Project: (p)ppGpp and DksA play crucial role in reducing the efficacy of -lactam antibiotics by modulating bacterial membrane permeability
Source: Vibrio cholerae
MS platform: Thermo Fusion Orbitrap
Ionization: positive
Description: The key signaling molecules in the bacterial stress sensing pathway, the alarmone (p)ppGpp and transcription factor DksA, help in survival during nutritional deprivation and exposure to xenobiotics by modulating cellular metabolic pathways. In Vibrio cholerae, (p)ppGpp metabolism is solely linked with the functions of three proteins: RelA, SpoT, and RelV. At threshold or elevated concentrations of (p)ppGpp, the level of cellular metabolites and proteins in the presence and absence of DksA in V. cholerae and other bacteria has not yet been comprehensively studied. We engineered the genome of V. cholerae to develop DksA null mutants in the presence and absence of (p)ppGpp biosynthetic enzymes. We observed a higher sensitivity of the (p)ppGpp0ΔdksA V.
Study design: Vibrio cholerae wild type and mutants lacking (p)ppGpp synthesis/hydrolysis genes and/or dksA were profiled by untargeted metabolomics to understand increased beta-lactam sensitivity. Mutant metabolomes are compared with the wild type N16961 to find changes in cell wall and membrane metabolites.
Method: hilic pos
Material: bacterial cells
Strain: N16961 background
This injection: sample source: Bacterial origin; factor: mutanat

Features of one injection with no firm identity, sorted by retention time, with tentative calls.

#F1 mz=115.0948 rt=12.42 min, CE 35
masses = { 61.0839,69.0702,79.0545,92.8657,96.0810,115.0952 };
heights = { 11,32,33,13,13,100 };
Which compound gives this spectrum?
[M+H]+ of C6H11NO; best candidate, uncertain: Caprolactam, OC1=NCCCCC1. What was isolated is the M+1 isotope of that ion. Confidence 0.67. The spectrum may be mixed.

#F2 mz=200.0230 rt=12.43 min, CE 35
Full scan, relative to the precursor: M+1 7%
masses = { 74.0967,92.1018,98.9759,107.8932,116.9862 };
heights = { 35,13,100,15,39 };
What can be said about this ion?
Reads as inorganic or metal-containing ion. This scan alone may not settle the call. Confidence 0.78.

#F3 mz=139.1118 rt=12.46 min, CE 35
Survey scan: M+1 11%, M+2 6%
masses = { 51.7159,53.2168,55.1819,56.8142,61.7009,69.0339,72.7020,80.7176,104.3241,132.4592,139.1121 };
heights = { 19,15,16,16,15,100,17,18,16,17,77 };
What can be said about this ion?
Ion formula C9H15O+; adduct and structure open. This scan alone may not settle the call.

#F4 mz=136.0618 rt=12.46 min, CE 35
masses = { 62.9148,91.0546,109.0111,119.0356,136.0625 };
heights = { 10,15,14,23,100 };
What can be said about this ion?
Ion formula C5H6N5+; adduct and structure open.

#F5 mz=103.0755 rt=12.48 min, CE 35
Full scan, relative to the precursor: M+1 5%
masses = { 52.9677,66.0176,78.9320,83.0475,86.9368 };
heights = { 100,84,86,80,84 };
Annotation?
Tentative composition C5H11O2+. Possibly formed in the source. Much of the strong signal is not assigned to this ion.

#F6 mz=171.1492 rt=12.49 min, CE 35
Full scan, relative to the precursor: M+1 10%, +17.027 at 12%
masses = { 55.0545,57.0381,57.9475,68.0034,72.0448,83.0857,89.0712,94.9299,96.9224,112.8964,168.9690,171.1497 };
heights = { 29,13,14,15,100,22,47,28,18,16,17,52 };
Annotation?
[M+H]+ of C9H18N2O; best candidate, uncertain: 3-Cyclohexyl-1,1-dimethylurea, CN(C)C(=O)NC1CCCCC1. Confidence 0.59.
Structure candidates for C9H18N2O [M+H]+, most likely first: 3-Cyclohexyl-1,1-dimethylurea, CN(C)C(=O)NC1CCCCC1 59%; N,N,4,4,6-pentamethyl-5,6-dihydro-1,3-oxazin-2-amine, CC1CC(C)(C)N=C(N(C)C)O1 5%; other 36%
Peak formulas, by exact mass: 55.0545: C4H7+; 72.0448: C3H6NO+ (C6H13N lost); 83.0857: C6H11+ (C3H8N2O lost); 89.0712: C3H9N2O+ (C6H10 lost); 171.1497: C9H19N2O+ precursor

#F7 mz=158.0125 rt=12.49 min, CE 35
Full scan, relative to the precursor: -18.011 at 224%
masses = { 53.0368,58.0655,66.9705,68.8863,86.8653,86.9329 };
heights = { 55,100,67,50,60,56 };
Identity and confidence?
Reads as inorganic or metal-containing ion. Confidence 0.65.

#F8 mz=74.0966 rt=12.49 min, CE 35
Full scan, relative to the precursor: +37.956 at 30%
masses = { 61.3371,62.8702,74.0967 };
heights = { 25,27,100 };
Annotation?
Ion formula C4H12N+; adduct and structure open. This scan alone may not settle the call.

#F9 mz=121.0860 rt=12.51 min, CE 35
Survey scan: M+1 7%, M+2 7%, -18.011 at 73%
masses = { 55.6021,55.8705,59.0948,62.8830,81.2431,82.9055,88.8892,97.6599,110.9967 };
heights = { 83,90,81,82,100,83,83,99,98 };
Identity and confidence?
Tentative composition C5H13O3+. Much of the strong signal is not assigned to this ion.

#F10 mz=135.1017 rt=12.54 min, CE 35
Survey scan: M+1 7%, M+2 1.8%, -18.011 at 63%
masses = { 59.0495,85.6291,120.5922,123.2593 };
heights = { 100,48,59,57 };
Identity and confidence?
Ion formula C6H15O3+; adduct and structure open. This scan alone may not settle the call. Much of the strong signal is not assigned to this ion.

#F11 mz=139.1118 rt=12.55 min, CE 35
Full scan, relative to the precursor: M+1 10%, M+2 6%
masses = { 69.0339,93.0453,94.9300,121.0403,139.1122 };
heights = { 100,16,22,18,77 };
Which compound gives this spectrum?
C9H15O+; most likely C9H14O as [M+H]+. No structure assigned. This scan alone may not settle the call. Confidence 0.77.
Structure candidates for C9H14O [M+H]+, most likely first: Isophorone, CC1=CC(=O)CC(C)(C)C1 21%; nona-2,8-dien-4-one, C=CCCCC(=O)C=CC 6%; 2-pentylfuran, CCCCCc1ccco1 4%; nona-1,3-dien-1-one, CCCCCC=CC=C=O 3%; other 66%
Peak formulas, by exact mass: 69.0339: C4H5O+ (C5H10 lost); 139.1122: C9H15O+ precursor

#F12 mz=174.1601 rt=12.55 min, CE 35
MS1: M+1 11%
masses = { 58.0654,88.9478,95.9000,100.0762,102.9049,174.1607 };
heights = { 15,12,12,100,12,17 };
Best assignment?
C8H20N3O+; most likely C8H19N3O as [M+H]+. No structure assigned. Class: Carboxylic acids and derivatives. Confidence 0.76.
Structure candidates for C8H19N3O [M+H]+, most likely first: N-[3-(3-aminopropylamino)propyl]acetamide, CC(=O)NCCCNCCCN 44%; 4-(3-aminopropylamino)-N-methylbutanamide, CNC(=O)CCCNCCCN 3%; other 53%
Peak formulas, by exact mass: 58.0654: C3H8N+; 100.0762: C5H10NO+ (C3H10N2 lost); 174.1607: C8H20N3O+ precursor

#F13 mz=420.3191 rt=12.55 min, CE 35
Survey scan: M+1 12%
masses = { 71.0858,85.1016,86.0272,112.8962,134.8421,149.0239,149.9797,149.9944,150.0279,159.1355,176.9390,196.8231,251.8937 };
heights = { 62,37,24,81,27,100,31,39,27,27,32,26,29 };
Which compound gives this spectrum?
Ion formula C26H43O4+; adduct and structure open. What was isolated is the M+1 isotope of that ion.

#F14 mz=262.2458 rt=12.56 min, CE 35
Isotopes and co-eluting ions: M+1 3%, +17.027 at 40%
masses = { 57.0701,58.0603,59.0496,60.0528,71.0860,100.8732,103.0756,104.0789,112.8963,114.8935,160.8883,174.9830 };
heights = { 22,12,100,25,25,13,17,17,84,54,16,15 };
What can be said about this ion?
Ion formula C15H33O3+; adduct and structure open. What was isolated is the M+1 isotope of that ion.

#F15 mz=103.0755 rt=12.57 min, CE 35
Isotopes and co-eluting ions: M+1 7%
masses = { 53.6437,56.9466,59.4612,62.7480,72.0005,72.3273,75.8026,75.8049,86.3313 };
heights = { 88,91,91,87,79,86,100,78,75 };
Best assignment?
Tentative composition C5H11O2+. This scan alone may not settle the call. Much of the strong signal is not assigned to this ion.

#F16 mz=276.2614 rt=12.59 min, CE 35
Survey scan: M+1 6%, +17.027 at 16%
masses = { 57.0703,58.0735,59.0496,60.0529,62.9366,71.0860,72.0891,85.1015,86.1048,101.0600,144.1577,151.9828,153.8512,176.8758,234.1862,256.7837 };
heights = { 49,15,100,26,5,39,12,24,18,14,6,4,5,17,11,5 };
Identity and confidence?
C16H35O3+; most likely C16H34O3 as [M+H]+. No structure assigned. What was isolated is the M+1 isotope of that ion. Confidence 0.92.

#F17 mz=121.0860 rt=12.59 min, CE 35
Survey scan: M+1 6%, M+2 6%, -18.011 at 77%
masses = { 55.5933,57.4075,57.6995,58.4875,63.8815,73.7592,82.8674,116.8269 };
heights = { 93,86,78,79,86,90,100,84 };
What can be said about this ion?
Tentative composition C5H13O3+. This scan alone may not settle the call. Much of the strong signal is not assigned to this ion.

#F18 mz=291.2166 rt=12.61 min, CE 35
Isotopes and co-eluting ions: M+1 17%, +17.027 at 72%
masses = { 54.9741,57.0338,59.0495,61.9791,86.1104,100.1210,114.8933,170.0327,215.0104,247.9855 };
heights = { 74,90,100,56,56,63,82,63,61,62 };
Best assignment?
Tentative composition C15H31O5+. Much of the strong signal is not assigned to this ion.

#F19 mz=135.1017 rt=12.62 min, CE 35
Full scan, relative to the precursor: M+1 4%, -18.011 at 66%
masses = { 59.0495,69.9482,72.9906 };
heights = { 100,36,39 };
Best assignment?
C6H15O3+; most likely C6H14O3 as [M+H]+. No structure assigned. Confidence 0.83.
Structure candidates for C6H14O3 [M+H]+, most likely first: 1,2,6-Hexanetriol, OCCCCC(O)CO 35%; Diglyme, COCCOCCOC 19%; poly(propylene glycol) macromolecule, CC(O)COC(C)CO 7%; other 39%
Peak formulas, by exact mass: 59.0495: C3H7O+ (C3H8O2 lost)

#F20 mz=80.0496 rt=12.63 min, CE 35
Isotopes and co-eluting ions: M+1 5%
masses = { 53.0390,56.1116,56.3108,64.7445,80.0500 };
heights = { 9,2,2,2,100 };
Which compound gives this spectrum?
Ion formula C5H6N+; adduct and structure open. This scan alone may not settle the call. Confidence 0.98.
Peak formulas, by exact mass: 53.0390: C4H5+ (HCN lost); 80.0500: C5H6N+ precursor

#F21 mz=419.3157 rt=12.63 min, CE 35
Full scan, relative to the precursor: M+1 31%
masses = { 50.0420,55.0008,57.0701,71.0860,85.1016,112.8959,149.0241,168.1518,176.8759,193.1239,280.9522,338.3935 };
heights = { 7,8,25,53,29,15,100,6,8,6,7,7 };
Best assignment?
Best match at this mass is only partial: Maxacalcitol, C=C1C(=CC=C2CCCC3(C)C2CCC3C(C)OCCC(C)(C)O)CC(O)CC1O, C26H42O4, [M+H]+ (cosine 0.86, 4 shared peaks). Ranked ion formulas (unconfirmed): C26H43O4+ 0.80. Under C26H43O4+: main product ions: 193.1239 C12H17O2+, 149.0241 C8H5O3+, 85.1016 C6H13+, 71.0860 C5H11+, 57.0701 C4H9+.

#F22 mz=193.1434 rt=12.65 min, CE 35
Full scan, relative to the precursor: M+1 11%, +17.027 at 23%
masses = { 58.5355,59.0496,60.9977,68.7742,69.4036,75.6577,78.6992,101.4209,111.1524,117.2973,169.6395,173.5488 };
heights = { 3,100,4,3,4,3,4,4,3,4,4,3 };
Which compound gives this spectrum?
Ion formula C9H21O4+; adduct and structure open. Confidence 0.97.
Peak formulas, by exact mass: 59.0496: C3H7O+
